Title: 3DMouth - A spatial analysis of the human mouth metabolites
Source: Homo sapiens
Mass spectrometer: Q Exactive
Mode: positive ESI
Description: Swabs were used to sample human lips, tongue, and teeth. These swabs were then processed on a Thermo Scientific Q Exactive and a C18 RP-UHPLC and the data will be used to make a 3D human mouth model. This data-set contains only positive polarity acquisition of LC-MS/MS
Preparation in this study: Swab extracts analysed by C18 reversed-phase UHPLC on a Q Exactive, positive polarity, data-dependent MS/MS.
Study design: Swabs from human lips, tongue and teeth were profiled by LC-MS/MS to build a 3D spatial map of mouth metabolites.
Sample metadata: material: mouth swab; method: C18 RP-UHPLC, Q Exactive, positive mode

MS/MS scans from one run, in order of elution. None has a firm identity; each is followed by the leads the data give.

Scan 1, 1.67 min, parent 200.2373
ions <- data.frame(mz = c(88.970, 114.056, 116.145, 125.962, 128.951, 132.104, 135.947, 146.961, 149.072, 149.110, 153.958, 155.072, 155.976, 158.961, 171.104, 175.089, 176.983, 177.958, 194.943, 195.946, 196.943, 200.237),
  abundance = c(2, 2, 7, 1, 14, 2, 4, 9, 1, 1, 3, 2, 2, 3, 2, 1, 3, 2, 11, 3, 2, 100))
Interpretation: Reads as inorganic or metal-containing ion.

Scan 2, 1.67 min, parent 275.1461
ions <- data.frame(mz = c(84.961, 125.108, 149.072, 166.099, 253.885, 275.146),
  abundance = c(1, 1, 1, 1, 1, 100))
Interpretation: Ion formula C11H24NaO6+; adduct and structure open. Another ion of the same compound would help confirm this.

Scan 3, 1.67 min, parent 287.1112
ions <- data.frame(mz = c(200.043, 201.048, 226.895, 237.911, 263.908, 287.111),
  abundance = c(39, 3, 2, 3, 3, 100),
  label = c("C8H7N3NaO2+ (C4H9NO lost)", NA, NA, NA, NA, "C12H16N4NaO3+ (precursor)"))
Interpretation: C12H16N4NaO3+; most likely C12H16N4O3 as [M+Na]+. No structure assigned. Another ion of the same compound would help confirm this.
